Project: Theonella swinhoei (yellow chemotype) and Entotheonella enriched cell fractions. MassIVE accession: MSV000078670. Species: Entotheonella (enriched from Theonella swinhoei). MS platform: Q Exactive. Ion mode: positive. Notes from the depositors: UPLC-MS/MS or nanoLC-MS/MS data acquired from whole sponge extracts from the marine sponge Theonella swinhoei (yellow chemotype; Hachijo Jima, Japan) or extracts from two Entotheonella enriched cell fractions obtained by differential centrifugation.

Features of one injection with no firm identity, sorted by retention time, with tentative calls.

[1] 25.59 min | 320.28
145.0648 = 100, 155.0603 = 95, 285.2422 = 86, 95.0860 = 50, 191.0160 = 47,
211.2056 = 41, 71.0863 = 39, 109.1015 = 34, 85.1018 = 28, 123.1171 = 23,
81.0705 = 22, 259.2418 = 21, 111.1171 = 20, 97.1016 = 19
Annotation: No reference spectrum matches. Formula: undetermined. Fragments with one fitting formula: 111.1171 C8H15+, 109.1015 C8H13+, 97.1016 C7H13+, 95.0860 C7H11+, 85.1018 C6H13+, 81.0705 C6H9+, 71.0863 C5H11+.

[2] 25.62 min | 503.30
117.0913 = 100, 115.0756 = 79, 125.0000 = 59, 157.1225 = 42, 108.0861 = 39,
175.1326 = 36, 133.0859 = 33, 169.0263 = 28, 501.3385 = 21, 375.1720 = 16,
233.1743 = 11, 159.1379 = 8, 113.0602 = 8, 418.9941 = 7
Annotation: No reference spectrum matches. Formula: undetermined. Fragments with one fitting formula: 117.0913 C6H13O2+, 115.0756 C6H11O2+, 113.0602 C6H9O2+.

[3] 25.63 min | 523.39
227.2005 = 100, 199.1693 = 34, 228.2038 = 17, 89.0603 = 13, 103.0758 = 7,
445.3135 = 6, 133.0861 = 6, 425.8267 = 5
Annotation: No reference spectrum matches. Formula: undetermined. Fragments with one fitting formula: 103.0758 C5H11O2+, 89.0603 C4H9O2+.

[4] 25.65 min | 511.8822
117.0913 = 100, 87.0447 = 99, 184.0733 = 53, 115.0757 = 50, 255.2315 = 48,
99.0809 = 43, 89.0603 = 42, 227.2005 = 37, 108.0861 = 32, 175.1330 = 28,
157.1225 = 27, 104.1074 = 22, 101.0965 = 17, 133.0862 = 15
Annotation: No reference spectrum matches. Formula: undetermined. Fragments with one fitting formula: 117.0913 C6H13O2+, 115.0757 C6H11O2+, 104.1074 C5H14NO+, 101.0965 C6H13O+, 99.0809 C6H11O+, 89.0603 C4H9O2+, 87.0447 C4H7O2+.

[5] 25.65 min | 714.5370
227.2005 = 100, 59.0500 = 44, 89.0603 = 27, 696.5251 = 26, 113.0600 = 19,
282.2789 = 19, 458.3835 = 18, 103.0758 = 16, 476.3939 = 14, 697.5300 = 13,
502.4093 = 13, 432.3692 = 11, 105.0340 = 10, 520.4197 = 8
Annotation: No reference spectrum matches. Formula: undetermined. Fragments with one fitting formula: 113.0600 C6H9O2+, 103.0758 C5H11O2+, 89.0603 C4H9O2+, 59.0500 C3H7O+.

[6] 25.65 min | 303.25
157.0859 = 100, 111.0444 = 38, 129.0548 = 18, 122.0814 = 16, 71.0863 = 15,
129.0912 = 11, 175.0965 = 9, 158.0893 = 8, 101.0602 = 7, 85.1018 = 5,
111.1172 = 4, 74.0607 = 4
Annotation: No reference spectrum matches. Formula: undetermined. Fragments with one fitting formula: 101.0602 C5H9O2+, 71.0863 C5H11+.

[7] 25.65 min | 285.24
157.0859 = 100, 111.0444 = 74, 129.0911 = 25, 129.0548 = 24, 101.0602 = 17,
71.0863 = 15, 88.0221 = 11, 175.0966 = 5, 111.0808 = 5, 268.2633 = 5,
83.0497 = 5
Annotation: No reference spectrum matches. Formula: undetermined. Fragments with one fitting formula: 71.0863 C5H11+.

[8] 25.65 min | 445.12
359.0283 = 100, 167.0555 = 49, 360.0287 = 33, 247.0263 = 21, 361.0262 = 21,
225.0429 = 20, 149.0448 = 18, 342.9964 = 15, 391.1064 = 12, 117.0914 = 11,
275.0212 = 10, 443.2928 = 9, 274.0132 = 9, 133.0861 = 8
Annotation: Reads as siloxane background ion.

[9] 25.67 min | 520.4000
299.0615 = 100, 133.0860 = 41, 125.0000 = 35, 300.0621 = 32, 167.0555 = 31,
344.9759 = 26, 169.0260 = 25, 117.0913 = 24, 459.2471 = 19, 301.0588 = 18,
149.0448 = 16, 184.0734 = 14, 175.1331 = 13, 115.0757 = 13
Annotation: Reads as siloxane background ion.

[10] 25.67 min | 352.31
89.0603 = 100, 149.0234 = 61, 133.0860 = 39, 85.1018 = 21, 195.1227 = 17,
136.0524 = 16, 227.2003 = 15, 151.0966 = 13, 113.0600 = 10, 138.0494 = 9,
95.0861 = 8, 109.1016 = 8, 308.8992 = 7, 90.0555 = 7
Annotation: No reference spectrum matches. Formula: undetermined. Fragments with one fitting formula: 113.0600 C6H9O2+, 109.1016 C8H13+, 95.0861 C7H11+, 90.0555 C3H8NO2+, 89.0603 C4H9O2+, 85.1018 C6H13+.

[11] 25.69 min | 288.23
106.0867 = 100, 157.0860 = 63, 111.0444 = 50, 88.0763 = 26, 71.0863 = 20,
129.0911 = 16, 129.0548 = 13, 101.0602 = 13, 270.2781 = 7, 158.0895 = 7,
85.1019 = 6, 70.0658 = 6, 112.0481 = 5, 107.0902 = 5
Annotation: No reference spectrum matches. Formula: undetermined. Fragments with one fitting formula: 129.0548 C6H9O3+, 106.0867 C4H12NO2+, 101.0602 C5H9O2+, 88.0763 C4H10NO+, 85.1019 C6H13+, 71.0863 C5H11+, 70.0658 C4H8N+.

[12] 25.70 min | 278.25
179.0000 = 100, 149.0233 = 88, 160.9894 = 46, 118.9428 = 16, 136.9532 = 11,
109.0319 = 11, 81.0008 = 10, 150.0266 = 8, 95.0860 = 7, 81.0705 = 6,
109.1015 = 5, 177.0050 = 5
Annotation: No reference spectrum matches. Formula: undetermined. Fragments with one fitting formula: 109.1015 C8H13+, 95.0860 C7H11+, 81.0705 C6H9+.

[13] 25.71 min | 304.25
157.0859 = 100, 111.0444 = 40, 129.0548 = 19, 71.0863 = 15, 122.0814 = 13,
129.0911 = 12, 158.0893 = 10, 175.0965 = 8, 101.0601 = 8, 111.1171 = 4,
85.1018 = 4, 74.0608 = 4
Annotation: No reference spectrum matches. Formula: undetermined. Fragments with one fitting formula: 122.0814 C4H12NO3+, 101.0601 C5H9O2+, 71.0863 C5H11+.

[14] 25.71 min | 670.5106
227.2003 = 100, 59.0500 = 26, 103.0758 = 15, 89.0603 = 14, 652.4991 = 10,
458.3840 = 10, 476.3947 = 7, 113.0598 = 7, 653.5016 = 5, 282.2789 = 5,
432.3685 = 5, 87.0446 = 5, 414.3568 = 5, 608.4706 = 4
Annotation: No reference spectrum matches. Formula: undetermined. Fragments with one fitting formula: 113.0598 C6H9O2+, 103.0758 C5H11O2+, 89.0603 C4H9O2+, 59.0500 C3H7O+.

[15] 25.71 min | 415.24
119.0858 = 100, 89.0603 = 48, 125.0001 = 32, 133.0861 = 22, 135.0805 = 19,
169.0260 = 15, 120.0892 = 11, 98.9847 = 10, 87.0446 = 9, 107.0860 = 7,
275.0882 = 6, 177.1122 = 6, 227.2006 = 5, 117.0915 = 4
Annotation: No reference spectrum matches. Formula: undetermined. Fragments with one fitting formula: 119.0858 C9H11+, 107.0860 C8H11+, 89.0603 C4H9O2+, 87.0446 C4H7O2+.

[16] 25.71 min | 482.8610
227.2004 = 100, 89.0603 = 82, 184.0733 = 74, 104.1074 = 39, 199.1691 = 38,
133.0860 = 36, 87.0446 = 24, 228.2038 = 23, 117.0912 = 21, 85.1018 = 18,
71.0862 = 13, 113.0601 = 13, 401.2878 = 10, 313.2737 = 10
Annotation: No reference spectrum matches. Formula: undetermined. Fragments with one fitting formula: 117.0912 C6H13O2+, 113.0601 C6H9O2+, 104.1074 C5H14NO+, 89.0603 C4H9O2+, 87.0446 C4H7O2+, 85.1018 C6H13+, 71.0862 C5H11+.

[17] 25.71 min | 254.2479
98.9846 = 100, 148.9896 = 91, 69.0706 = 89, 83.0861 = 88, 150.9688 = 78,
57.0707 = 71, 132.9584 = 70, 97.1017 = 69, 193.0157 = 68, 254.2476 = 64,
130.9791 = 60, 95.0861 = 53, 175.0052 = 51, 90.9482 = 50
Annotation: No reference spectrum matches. Formula: undetermined. Fragments with one fitting formula: 97.1017 C7H13+, 95.0861 C7H11+, 83.0861 C6H11+, 69.0706 C5H9+, 57.0707 C4H9+.

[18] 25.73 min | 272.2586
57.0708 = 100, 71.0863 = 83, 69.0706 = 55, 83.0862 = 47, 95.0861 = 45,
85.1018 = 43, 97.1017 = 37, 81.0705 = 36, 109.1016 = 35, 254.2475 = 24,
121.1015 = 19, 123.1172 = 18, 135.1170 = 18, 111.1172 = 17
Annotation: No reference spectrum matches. Formula: undetermined. Fragments with one fitting formula: 111.1172 C8H15+, 97.1017 C7H13+, 85.1018 C6H13+, 83.0862 C6H11+, 71.0863 C5H11+, 69.0706 C5H9+.

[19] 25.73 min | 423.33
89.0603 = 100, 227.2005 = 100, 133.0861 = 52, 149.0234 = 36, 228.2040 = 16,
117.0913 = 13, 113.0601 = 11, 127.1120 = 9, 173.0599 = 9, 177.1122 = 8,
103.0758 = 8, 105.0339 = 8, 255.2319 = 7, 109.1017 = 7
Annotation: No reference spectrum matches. Formula: undetermined. Fragments with one fitting formula: 127.1120 C8H15O+, 117.0913 C6H13O2+, 113.0601 C6H9O2+, 109.1017 C8H13+, 103.0758 C5H11O2+, 89.0603 C4H9O2+.

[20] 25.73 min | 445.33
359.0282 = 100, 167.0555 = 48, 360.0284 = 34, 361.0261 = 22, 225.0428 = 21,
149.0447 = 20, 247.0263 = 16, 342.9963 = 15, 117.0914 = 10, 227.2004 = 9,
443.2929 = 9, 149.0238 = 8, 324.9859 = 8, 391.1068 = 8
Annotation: Reads as siloxane background ion.

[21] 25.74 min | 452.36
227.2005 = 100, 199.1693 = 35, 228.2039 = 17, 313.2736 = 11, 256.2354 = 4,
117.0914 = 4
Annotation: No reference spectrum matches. Formula: undetermined.

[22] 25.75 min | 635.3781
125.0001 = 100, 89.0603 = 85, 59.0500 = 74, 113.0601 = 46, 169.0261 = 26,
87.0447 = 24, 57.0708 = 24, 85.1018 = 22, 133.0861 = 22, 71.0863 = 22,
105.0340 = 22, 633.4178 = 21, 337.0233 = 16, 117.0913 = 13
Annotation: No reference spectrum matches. Formula: undetermined. Fragments with one fitting formula: 117.0913 C6H13O2+, 113.0601 C6H9O2+, 89.0603 C4H9O2+, 87.0447 C4H7O2+, 85.1018 C6H13+, 71.0863 C5H11+, 59.0500 C3H7O+.

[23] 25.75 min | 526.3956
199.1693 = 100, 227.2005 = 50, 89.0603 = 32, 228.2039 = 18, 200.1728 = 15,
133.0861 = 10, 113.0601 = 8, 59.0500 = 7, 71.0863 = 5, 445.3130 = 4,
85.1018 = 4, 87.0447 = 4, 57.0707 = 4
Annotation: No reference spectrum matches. Formula: undetermined. Fragments with one fitting formula: 113.0601 C6H9O2+, 89.0603 C4H9O2+, 59.0500 C3H7O+.

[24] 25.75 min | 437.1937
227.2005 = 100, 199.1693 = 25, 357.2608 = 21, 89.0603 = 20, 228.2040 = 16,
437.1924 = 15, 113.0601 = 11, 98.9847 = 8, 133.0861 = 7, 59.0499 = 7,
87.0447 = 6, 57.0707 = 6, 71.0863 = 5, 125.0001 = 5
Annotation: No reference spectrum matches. Formula: undetermined. Fragments with one fitting formula: 113.0601 C6H9O2+, 89.0603 C4H9O2+, 87.0447 C4H7O2+, 71.0863 C5H11+, 59.0499 C3H7O+, 57.0707 C4H9+.

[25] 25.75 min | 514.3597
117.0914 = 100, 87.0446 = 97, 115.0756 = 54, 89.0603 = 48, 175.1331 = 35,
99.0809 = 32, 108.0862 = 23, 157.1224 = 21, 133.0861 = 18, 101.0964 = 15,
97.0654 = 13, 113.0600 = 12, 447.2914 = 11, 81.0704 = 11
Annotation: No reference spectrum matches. Formula: undetermined. Fragments with one fitting formula: 117.0914 C6H13O2+, 115.0756 C6H11O2+, 113.0600 C6H9O2+, 101.0964 C6H13O+, 99.0809 C6H11O+, 97.0654 C6H9O+, 89.0603 C4H9O2+, 87.0446 C4H7O2+, 81.0704 C6H9+.

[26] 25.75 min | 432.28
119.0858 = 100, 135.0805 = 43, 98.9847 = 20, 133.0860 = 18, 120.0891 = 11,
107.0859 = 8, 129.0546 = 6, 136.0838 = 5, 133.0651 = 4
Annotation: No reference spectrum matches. Formula: undetermined. Fragments with one fitting formula: 119.0858 C9H11+, 107.0859 C8H11+.

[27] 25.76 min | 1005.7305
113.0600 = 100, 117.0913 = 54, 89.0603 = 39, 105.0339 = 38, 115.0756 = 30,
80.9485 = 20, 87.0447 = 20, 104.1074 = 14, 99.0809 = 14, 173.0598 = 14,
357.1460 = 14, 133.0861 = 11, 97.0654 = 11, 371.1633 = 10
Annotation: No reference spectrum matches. Formula: undetermined. Fragments with one fitting formula: 117.0913 C6H13O2+, 115.0756 C6H11O2+, 113.0600 C6H9O2+, 104.1074 C5H14NO+, 99.0809 C6H11O+, 97.0654 C6H9O+, 89.0603 C4H9O2+, 87.0447 C4H7O2+.

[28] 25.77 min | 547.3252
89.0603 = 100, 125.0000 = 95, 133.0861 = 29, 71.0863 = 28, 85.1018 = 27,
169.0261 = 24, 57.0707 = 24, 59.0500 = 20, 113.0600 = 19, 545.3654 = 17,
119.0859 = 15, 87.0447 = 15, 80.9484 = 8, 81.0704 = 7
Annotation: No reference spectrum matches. Formula: undetermined. Fragments with one fitting formula: 119.0859 C9H11+, 113.0600 C6H9O2+, 89.0603 C4H9O2+, 87.0447 C4H7O2+, 85.1018 C6H13+, 81.0704 C6H9+, 71.0863 C5H11+, 59.0500 C3H7O+, 57.0707 C4H9+.

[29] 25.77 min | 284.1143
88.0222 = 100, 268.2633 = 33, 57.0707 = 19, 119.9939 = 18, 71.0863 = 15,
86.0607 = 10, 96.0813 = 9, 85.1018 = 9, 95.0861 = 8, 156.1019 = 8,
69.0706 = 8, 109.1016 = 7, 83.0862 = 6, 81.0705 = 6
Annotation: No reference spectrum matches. Formula: undetermined. Fragments with one fitting formula: 109.1016 C8H13+, 96.0813 C6H10N+, 95.0861 C7H11+, 86.0607 C4H8NO+, 85.1018 C6H13+, 83.0862 C6H11+, 81.0705 C6H9+, 71.0863 C5H11+, 69.0706 C5H9+.
